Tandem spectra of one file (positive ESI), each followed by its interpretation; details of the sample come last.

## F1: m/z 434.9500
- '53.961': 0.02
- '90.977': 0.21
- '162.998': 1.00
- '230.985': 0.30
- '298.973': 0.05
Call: Likely inorganic or metal-containing ion. (p = 0.80). Observed at 22.8 min.

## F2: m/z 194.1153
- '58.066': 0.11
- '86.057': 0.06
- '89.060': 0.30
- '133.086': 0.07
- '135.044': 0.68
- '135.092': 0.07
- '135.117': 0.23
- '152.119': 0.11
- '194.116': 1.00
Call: Likely formula C11H15NO2 ([M+H]+, ion C11H16NO2+). (p = 0.81). Observed at 22.8 min.
Peaks:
194.116 C11H16NO2+ (precursor)
135.117 C10H15+ (loss of CHNO2)
135.044 C8H7O2+ (loss of C3H9N)
58.066 C3H8N+

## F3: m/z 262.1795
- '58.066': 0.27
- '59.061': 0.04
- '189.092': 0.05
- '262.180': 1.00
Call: Composition C16H24NO2+; not identified further. This scan alone may not settle the call. (p = 0.91). Observed at 22.8 min.
Structure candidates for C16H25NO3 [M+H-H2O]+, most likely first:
Axomadol, COc1cccc(C2(O)CC(O)CCC2CN(C)C)c1: 30%
not listed: 70%
Peaks:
262.180 C16H24NO2+ (precursor)
189.092 C12H13O2+ (loss of C4H11N)
58.066 C3H8N+

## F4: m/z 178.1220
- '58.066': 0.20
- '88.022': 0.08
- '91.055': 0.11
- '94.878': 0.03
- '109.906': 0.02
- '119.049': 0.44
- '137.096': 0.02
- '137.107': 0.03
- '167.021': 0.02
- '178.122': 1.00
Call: Likely formula C11H15NO ([M+H]+, ion C11H16NO+). (p = 0.80). Observed at 22.9 min.
Peaks:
178.122 C11H16NO+ (precursor)
137.096 C9H13O+ (loss of C2H3N)
119.049 C8H7O+ (loss of C3H9N)
91.055 C7H7+ (loss of C4H9NO)
58.066 C3H8N+

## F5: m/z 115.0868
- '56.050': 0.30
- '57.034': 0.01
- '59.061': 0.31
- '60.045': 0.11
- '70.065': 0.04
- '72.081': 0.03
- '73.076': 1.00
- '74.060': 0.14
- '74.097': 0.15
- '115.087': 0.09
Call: Likely formula C5H10N2O ([M+H]+, ion C5H11N2O+). (p = 0.90). Observed at 22.9 min.
Structure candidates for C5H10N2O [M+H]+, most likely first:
N-(1-aminopropylidene)acetamide, CCC(N)=NC(C)=O: 12%
N-ethanimidoyl-N-methylacetamide, CC(=N)N(C)C(C)=O: 5%
not listed: 83%
Peaks:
115.087 C5H11N2O+ (precursor)
74.060 C3H8NO+ (loss of C2H3N)
73.076 C3H9N2+ (loss of C2H2O)
60.045 C2H6NO+ (loss of C3H5N)
59.061 C2H7N2+ (loss of C3H4O)
56.050 C3H6N+ (loss of C2H5NO)

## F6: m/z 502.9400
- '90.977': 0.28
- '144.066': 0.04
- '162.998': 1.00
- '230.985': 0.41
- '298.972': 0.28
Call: Likely inorganic or metal-containing ion. (p = 0.80). Observed at 22.9 min.

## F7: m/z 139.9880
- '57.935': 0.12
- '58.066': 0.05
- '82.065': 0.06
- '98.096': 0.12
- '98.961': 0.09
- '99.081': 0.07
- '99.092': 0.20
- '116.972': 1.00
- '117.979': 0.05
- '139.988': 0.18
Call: Likely nickel adduct ion: NiC4H6N2+. (p = 0.60). Observed at 22.9 min.

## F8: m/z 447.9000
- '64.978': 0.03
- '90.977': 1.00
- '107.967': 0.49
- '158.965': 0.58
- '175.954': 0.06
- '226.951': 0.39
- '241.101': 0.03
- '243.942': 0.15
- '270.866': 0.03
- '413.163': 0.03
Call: Likely inorganic or metal-containing ion. (p = 0.80). Observed at 22.9 min.

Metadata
Mass spectrometer: Q-Exactive plus
Method: 25 uL injection
Run type: blank
Study: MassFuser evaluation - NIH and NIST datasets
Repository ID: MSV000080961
